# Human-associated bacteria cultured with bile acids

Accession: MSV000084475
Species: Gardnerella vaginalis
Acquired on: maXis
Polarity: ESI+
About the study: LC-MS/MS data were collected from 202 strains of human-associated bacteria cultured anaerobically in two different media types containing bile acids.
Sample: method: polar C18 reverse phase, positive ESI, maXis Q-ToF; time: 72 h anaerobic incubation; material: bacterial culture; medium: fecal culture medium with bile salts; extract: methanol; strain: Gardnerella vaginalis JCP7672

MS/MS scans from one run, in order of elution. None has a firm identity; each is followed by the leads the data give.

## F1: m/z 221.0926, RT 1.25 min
    (194.0780, 11)
    (178.0819, 10)
    (158.0612, 100) (C10H8NO+ (CH5NO2 lost))
    (157.0739, 21)
    (134.9461, 10)
    (132.0796, 31)
    (132.0444, 56) (C8H6NO+ (C3H7NO2 lost))
    (130.0653, 61) (C9H8N+ (C2H5NO3 lost))
    (119.0610, 11) (C7H7N2+ (C4H6O3 lost))
    (117.0583, 15) (C8H7N+•)
    (107.0490, 40) (C7H7O+ (C4H6N2O2 lost))
    (103.0530, 12)
    (94.0694, 14)
    (86.0955, 13)
What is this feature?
Tentative composition C11H13N2O3+.
Chance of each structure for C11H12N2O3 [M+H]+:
2-hydroxy-tryptophan, NC(Cc1c(O)[nH]c2ccccc12)C(=O)O (0.15)
Oxindolylalanine, NC(CC1C(=O)Nc2ccccc21)C(=O)O (0.04)
not listed (0.81)

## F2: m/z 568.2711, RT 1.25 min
    (511.2559, 23)
    (414.1983, 67) (C17H28N5O7+ (C7H10N2O2 lost))
    (325.1513, 37)
    (304.1149, 25)
    (276.0551, 20)
    (268.1269, 17) (C7H18N5O6+)
    (244.1254, 17) (C5H18N5O6+)
    (209.1010, 15)
    (188.0654, 19)
    (170.0857, 22)
    (155.0822, 44) (C7H11N2O2+)
    (141.0617, 21)
    (129.1000, 16)
    (127.0856, 100)
Best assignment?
Ion C24H38N7O9+, likely [M+H]+ of C24H37N7O9; structure open. A better scan would help confirm this.

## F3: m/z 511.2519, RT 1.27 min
    (511.2501, 23) (C22H35N6O8+ precursor)
    (454.2303, 33) (C20H32N5O7+ (C2H3NO lost))
    (357.1794, 25)
    (297.1567, 19)
    (281.0444, 18) (C16H9O5+)
    (268.1297, 39) (C12H18N3O4+)
    (240.1101, 17) (C9H14N5O3+)
    (226.1178, 22)
    (187.1068, 82)
    (155.0825, 100) (C7H11N2O2+)
    (152.0531, 23)
    (127.0868, 71) (C6H11N2O+)
    (86.0607, 35) (C4H8NO+)
    (84.0807, 18) (C5H10N+)
Annotation?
[M+H]+ of C22H34N6O8; a weak lead is CC(NC(=O)C1CCCN1C(=O)CNC(=O)C1CC(O)CN1C(=O)C1CCCN1C(=O)CN)C(=O)O or something close to it. Likely class: Polypeptides. A better scan would help confirm this.
Chance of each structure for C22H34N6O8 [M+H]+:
CC(NC(=O)C1CCCN1C(=O)CNC(=O)C1CC(O)CN1C(=O)C1CCCN1C(=O)CN)C(=O)O (0.28)
not listed (0.72)

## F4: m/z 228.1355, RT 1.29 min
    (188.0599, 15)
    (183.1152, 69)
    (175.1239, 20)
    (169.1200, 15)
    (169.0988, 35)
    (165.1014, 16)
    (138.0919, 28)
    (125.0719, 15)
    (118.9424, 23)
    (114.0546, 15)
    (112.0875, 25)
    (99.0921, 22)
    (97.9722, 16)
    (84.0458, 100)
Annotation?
Tentative composition C10H18N3O3+. A better scan would help confirm this.

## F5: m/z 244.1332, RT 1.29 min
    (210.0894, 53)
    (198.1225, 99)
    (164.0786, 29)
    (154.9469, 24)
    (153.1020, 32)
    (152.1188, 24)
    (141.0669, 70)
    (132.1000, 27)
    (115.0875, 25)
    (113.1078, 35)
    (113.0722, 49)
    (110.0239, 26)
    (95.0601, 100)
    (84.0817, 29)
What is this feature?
Small ions: 113.1078 C6H13N2+, 110.0239 C5H4NO2+, 95.0601 C5H7N2+, 84.0817 C5H10N+. Possible markers: 84.0817 (lysine or pipecolate immonium).

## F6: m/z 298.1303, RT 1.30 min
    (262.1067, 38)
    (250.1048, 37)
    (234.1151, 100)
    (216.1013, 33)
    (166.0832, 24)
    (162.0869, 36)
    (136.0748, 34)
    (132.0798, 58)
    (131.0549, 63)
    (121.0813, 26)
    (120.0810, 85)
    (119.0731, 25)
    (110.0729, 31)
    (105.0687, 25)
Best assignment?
Composition C14H20NO6+; not identified further. A better scan would help confirm this.

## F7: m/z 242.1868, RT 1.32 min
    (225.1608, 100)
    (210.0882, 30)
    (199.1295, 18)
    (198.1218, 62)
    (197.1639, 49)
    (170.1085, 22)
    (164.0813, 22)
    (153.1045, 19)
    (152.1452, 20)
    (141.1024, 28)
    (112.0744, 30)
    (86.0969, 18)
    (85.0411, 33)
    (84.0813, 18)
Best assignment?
Tentative composition C12H24N3O2+.

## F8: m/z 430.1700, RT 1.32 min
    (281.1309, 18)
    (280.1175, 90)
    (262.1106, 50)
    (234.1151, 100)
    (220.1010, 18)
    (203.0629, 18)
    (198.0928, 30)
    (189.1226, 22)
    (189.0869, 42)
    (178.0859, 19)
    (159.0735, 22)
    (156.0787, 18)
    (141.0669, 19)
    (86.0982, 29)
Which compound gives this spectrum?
Composition C19H28NO10+; not identified further. A better scan would help confirm this. Much of the strong signal is not assigned to this ion.

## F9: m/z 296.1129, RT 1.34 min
    (262.1009, 15)
    (250.1088, 22) (C13H16NO4+ (CH2O2 lost))
    (234.1127, 38) (C13H16NO3+ (CH2O3 lost))
    (232.1004, 30)
    (214.0873, 12) (C13H12NO2+ (CH6O4 lost))
    (204.1032, 14) (C12H14NO2+ (C2H4O4 lost))
    (176.1092, 12)
    (158.0943, 18)
    (144.0811, 14) (C10H10N+ (C4H8O6 lost))
    (132.0815, 25) (C9H10N+ (C5H8O6 lost))
    (131.0551, 16)
    (120.0807, 100) (C8H10N+ (C6H8O6 lost))
    (119.0740, 15) (C8H9N+•)
    (103.0547, 17) (C8H7+ (C6H11NO6 lost))
Best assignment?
Tentatively 2-[[(1R)-1-carboxy-2-phenylethyl]amino]pentanedioic acid, O=C(O)CCC(NC(Cc1ccccc1)C(=O)O)C(=O)O (C14H17NO6, [M+H]+).
Chance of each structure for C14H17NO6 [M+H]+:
2-[[(1R)-1-carboxy-2-phenylethyl]amino]pentanedioic acid, O=C(O)CCC(NC(Cc1ccccc1)C(=O)O)C(=O)O (0.55)
not listed (0.45)

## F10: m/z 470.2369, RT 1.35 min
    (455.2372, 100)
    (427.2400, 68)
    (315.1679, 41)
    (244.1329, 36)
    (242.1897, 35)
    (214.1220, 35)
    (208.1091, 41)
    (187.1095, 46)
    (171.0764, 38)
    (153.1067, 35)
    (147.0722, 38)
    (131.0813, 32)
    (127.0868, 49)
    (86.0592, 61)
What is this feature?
Small ions: 171.0764 C7H11N2O3+, 131.0813 C5H11N2O2+.

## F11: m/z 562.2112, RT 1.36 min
    (430.1727, 14) (C19H28NO10+ (C5H8O4 lost))
    (426.2068, 13)
    (403.2308, 13)
    (333.3930, 12)
    (281.1219, 21)
    (280.1172, 100) (C14H18NO5+)
    (262.1107, 26)
    (234.1154, 19)
    (216.0994, 19)
    (171.0800, 13) (C12H11O+)
    (133.0790, 12)
    (120.0655, 15) (C4H10NO3+)
    (115.0404, 13)
    (97.0291, 12) (C5H5O2+)
What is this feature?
Tentative composition C24H36NO14+. A better scan would help confirm this.

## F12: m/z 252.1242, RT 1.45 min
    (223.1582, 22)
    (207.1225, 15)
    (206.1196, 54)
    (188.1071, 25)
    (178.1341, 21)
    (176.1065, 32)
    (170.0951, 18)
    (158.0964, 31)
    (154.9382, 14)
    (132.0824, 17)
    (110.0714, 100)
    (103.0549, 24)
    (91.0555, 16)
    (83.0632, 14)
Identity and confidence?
Composition C13H18NO4+; not identified further. A better scan would help confirm this.

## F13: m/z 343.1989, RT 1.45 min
    (312.2155, 8)
    (301.0626, 8)
    (244.1288, 27) (C10H18N3O4+ (C5H9NO lost))
    (227.1016, 14)
    (187.1080, 100) (C8H15N2O3+ (C7H12N2O2 lost))
    (181.1375, 8)
    (155.0811, 45) (C7H11N2O2+ (C8H16N2O3 lost))
    (147.1121, 11)
    (141.0623, 8)
    (129.1017, 17) (C6H13N2O+)
    (128.0718, 11) (C6H10NO2+)
    (127.0867, 20) (C6H11N2O+)
    (116.0706, 10) (C5H10NO2+)
    (86.0963, 23) (C5H12N+)
What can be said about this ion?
Tentative composition C15H27N4O5+. A better scan would help confirm this.

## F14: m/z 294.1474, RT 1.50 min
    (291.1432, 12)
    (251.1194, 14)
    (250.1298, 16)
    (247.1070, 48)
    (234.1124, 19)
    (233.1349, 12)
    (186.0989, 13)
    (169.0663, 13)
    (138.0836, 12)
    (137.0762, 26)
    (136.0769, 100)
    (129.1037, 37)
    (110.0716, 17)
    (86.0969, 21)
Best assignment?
Small ions: 136.0769 C8H10NO+, 86.0969 C5H12N+. Possible markers: 136.0769 (tyrosine immonium), 86.0969 (leucine or isoleucine immonium).

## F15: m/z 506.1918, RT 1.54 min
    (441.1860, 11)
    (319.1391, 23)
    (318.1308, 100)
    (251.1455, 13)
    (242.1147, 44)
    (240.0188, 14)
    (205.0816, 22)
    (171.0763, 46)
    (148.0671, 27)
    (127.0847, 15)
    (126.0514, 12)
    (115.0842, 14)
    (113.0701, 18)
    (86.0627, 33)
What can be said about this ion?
Small ions: 171.0763 C7H11N2O3+.

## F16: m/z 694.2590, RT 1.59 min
    (581.7269, 10)
    (570.1633, 11)
    (539.6402, 13)
    (531.9184, 10)
    (530.7584, 10)
    (366.1889, 11)
    (280.1168, 100)
    (262.1147, 11)
    (257.1623, 10)
    (255.9927, 10) (C5H6NO11+)
    (234.1111, 11)
    (218.1122, 11)
    (127.0884, 16)
    (97.0252, 16)
Identity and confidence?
Tentative composition C29H44NO18+. A better scan would help confirm this.

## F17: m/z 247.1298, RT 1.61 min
    (211.1370, 8)
    (201.1229, 10) (C9H17N2O3+ (CH2O2 lost))
    (184.0867, 6)
    (143.0036, 7)
    (138.0934, 9)
    (132.1012, 14)
    (120.0850, 11)
    (94.0652, 6) (C6H8N+ (C4H11NO5 lost))
    (88.9924, 14)
    (88.9389, 7)
    (88.0406, 7)
    (87.1008, 8)
    (86.0962, 100) (C5H12N+ (C5H7NO5 lost))
    (84.0795, 14)
What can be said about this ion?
Ion C10H19N2O5+, likely [M+H]+ of C10H18N2O5; structure open. Likely class: Carboxylic acids and derivatives.

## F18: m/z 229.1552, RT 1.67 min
    (229.1581, 10)
    (211.1093, 8)
    (180.1192, 9)
    (166.1125, 8)
    (164.8604, 9)
    (149.0439, 9)
    (142.1043, 18)
    (141.1034, 43) (C7H13N2O+ (C4H8O2 lost))
    (114.1106, 12)
    (113.1094, 25)
    (107.9499, 9)
    (107.0498, 10) (C7H7O+ (C4H14N2O2 lost))
    (86.0974, 100) (C5H12N+ (C6H9NO3 lost))
    (85.0391, 24) (C3H5N2O+ (C8H16O2 lost))
What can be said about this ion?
Ion C11H21N2O3+, likely [M+H]+ of C11H20N2O3; structure open. A better scan would help confirm this.

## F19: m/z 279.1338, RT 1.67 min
    (205.1002, 9)
    (201.9268, 9)
    (177.9469, 7)
    (157.0836, 6)
    (152.0674, 7)
    (136.0765, 100) (C8H10NO+ (C6H9NO3 lost))
    (132.0654, 12) (C5H10NO3+ (C9H9NO lost))
    (120.0832, 26)
    (119.0497, 9) (C8H7O+ (C6H12N2O3 lost))
    (116.0700, 37) (C5H10NO2+ (C9H9NO2 lost))
    (103.0549, 17) (C8H7+ (C6H12N2O4 lost))
    (91.0560, 21)
    (84.9611, 9)
    (84.0795, 10)
Annotation?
Ion C14H19N2O4+, likely [M+H]+ of C14H18N2O4; structure open.
Chance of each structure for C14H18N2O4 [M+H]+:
tyrosyl-proline, NC(Cc1ccc(O)cc1)C(=O)N1CCCC1C(=O)O (0.14)
C=CCC(NC(=O)C(N)Cc1ccc(O)cc1)C(=O)O (0.04)
not listed (0.82)

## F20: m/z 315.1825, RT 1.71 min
    (315.1799, 19) (C17H23N4O2+ precursor)
    (298.1515, 21)
    (209.9415, 10)
    (195.0768, 14)
    (193.0746, 13)
    (169.1011, 18) (C13H13+ (C4H10N4O2 lost))
    (169.0588, 12)
    (144.0799, 9)
    (133.0819, 10)
    (131.0682, 26)
    (130.0656, 100) (C9H8N+ (C8H15N3O2 lost))
    (111.0900, 9)
    (100.9566, 10)
    (87.0535, 10)
Annotation?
Ion C17H23N4O2+, likely [M+H]+ of C17H22N4O2; structure open. A better scan would help confirm this.

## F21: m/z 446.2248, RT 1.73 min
    (276.1200, 100) (C10H18N3O6+ (C8H14N2O2 lost))
    (258.1141, 39) (C15H16NO3+ (C3H16N4O5 lost))
    (231.0974, 15) (C9H15N2O5+)
    (192.0754, 14)
    (189.0874, 14) (C7H13N2O4+)
    (171.0769, 53) (C7H11N2O3+)
    (171.0522, 13) (C5H7N4O3+)
    (143.1193, 78)
    (143.0841, 61)
    (120.0576, 15) (C8H8O+•)
    (112.0902, 19)
    (86.0948, 16)
    (86.0608, 88) (C4H8NO+)
    (81.0448, 14) (C4H5N2+)
Best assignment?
Ion C18H32N5O8+, likely [M+H]+ of C18H31N5O8; structure open. A better scan would help confirm this.
Chance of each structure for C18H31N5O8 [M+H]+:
CC(C)CC(NC(=O)CN)C(=O)N1CC(O)CC1C(=O)NCC(=O)NC(CO)C(=O)O (in silico) (0.07)
CCC(C)C(NC(=O)CN)C(=O)N1CC(O)CC1C(=O)NCC(=O)NC(CO)C(=O)O (in silico) (0.03)
not listed (0.90)

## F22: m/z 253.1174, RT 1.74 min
    (206.0809, 12) (C11H12NO3+ (CH5NO lost))
    (171.0934, 9)
    (166.0868, 25) (C9H12NO2+ (C3H5NO2 lost))
    (144.0813, 14) (C10H10N+ (C2H7NO4 lost))
    (137.0698, 12)
    (136.9362, 7)
    (136.0639, 7)
    (130.0796, 7)
    (121.0848, 20)
    (120.0814, 100) (C8H10N+ (C4H7NO4 lost))
    (110.0706, 14)
    (103.0544, 11) (C8H7+ (C4H10N2O4 lost))
    (84.9585, 8)
    (84.0807, 10) (C5H10N+ (C7H7NO4 lost))
What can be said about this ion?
Tentative composition C12H17N2O4+. Likely class: Carboxylic acids and derivatives.

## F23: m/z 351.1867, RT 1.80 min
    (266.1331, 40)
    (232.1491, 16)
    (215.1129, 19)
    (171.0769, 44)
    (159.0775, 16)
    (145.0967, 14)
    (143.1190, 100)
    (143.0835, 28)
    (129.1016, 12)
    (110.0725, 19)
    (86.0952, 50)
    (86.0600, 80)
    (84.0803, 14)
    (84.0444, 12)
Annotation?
Small ions: 145.0967 C6H13N2O2+, 143.1190 C7H15N2O+, 86.0600 C4H8NO+, 84.0803 C5H10N+, 84.0444 C4H6NO+.

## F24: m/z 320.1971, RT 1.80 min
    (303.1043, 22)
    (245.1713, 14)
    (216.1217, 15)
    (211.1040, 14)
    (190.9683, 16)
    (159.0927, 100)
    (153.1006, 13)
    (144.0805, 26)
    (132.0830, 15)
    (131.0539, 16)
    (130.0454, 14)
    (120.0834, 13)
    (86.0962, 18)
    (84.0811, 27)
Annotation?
Tentative composition C17H26N3O3+. Much of the strong signal is not assigned to this ion.

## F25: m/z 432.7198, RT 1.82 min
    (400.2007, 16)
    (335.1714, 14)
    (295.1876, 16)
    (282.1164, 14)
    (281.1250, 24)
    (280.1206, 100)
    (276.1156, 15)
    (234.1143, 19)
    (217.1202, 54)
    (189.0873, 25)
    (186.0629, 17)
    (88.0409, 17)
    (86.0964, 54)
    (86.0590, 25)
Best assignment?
Small ions: 86.0964 C5H12N+. Possible markers: 86.0964 (leucine or isoleucine immonium).

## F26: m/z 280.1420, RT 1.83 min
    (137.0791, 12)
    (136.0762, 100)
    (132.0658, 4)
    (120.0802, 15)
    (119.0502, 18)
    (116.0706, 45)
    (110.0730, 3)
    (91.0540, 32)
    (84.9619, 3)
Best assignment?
Small ions: 120.0802 C8H10N+, 116.0706 C5H10NO2+, 91.0540 C7H7+. Possible markers: 120.0802 (phenylalanine immonium), 91.0540 (benzyl or tropylium).

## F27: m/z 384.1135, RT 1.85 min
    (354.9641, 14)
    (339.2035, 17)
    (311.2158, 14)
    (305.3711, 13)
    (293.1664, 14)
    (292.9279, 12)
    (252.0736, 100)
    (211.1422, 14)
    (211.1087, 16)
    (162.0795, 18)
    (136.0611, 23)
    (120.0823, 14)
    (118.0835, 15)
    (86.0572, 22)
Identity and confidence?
[M+H]+ of C14H17N5O8; a weak lead is S-N6-succinyladenosine, O=C(O)CC(Nc1ncnc2c1ncn2C1OC(CO)C(O)C1O)C(=O)O or something close to it.

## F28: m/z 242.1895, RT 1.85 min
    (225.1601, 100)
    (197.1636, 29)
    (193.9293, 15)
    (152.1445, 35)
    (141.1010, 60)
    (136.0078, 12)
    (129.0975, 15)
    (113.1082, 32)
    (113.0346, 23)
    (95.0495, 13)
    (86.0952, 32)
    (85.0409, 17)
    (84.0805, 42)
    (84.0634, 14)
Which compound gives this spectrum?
Small ions: 152.1445 C10H18N+, 84.0805 C5H10N+. Possible markers: 84.0805 (lysine or pipecolate immonium).

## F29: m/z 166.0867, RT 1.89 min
    (149.0714, 10)
    (136.9551, 12)
    (125.9872, 8)
    (122.0993, 8)
    (121.0836, 13)
    (120.0808, 100) (C8H10N+ phenylalanine immonium)
    (108.9384, 7)
    (103.0545, 55) (C8H7+ (CH5NO2 lost))
    (102.9714, 18)
    (98.9559, 14)
    (93.0704, 21) (C7H9+ (piece *Cc1ccccc1))
    (85.9650, 8)
    (84.9596, 75)
    (80.9410, 7)
Which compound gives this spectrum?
Likely Phenylalanine, NC(Cc1ccccc1)C(=O)O (C9H11NO2, [M+H]+). A better scan would help confirm this.
Chance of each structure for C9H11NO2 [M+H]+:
Phenylalanine, NC(Cc1ccccc1)C(=O)O (0.81)
not listed (0.19)
